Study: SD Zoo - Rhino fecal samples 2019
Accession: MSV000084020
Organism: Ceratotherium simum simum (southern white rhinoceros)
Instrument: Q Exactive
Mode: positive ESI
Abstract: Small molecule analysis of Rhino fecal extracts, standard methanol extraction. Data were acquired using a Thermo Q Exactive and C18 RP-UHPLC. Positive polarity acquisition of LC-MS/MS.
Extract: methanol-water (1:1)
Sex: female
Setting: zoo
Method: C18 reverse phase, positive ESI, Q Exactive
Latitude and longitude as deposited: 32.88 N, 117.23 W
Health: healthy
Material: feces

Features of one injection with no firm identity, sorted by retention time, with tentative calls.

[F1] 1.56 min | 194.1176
56.9517:1 58.0656:19 [C3H8N+] 84.9598:7 107.0494:4 [C7H7O+ (C4H9NO lost)] 115.9167:1
135.0441:59 [C8H7O2+ (C3H9N lost)] 136.0475:1 136.8751:1 139.0757:1 170.9153:2
188.9251:3 194.1176:100 [C11H16NO2+ precursor]
Annotation?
Tentatively (4-carboxyphenyl)methyl-trimethylazanium, C[N+](C)(C)Cc1ccc(C(=O)O)cc1 (C11H16NO2, [M]+). Estimated probability 0.57.
Candidates for C11H16NO2 [M]+, with the chance of each: (4-carboxyphenyl)methyl-trimethylazanium, C[N+](C)(C)Cc1ccc(C(=O)O)cc1 (57%); (3-carboxyphenyl)methyl-trimethylazanium, C[N+](C)(C)Cc1cccc(C(=O)O)c1 (6%); something else (37%)

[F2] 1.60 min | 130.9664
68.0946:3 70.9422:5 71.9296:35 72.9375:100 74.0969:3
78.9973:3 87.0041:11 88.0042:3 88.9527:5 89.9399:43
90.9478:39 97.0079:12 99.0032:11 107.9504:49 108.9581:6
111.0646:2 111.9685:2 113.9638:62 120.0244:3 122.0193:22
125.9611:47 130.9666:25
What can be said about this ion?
Likely inorganic or metal-containing ion. Estimated probability 0.80.

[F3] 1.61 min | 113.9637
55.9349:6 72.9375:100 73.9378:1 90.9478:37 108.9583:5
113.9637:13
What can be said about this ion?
Likely inorganic or metal-containing ion. Estimated probability 0.80.

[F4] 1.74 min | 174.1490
63.9270:5 69.0703:11 [C5H9+] 138.1281:6 [C9H16N+ (2 H2O lost)] 146.0602:21 148.9777:7
150.9737:6 156.1026:6 156.1385:100 [C9H18NO+ (H2O lost)] 174.1488:44 [C9H20NO2+ precursor]
Which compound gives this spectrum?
Tentatively 9-aminononanoic acid, NCCCCCCCCC(=O)O (C9H19NO2, [M+H]+). Estimated probability 0.63.
Candidates for C9H19NO2 [M+H]+, with the chance of each: 9-aminononanoic acid, NCCCCCCCCC(=O)O (63%); something else (37%)

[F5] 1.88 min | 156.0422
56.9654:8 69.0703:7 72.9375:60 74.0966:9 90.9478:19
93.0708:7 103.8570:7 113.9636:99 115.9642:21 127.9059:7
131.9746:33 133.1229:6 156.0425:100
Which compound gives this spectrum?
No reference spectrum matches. No confident formula.

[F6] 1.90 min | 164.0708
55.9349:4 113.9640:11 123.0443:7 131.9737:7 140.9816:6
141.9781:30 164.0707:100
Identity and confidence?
Best ion formula, uncertain: C9H10NO2+. A better scan would help confirm this.

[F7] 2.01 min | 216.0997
73.9590:5 108.8593:4 157.0261:100 [C8H6NaO2+ (C3H9N lost)] 158.0298:10 173.9911:5
216.1001:18 [C11H15NNaO2+ precursor]
Identity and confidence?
Likely formula C11H15NO2 ([M+Na]+, ion C11H15NNaO2+). Estimated probability 0.77.

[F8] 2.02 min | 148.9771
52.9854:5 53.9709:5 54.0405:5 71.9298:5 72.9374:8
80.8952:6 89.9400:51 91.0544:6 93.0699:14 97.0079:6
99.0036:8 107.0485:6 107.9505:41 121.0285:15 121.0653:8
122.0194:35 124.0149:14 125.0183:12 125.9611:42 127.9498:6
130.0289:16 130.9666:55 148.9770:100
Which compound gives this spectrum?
Reads as iron adduct ion (FeC2H7NO3+). Estimated probability 0.97.
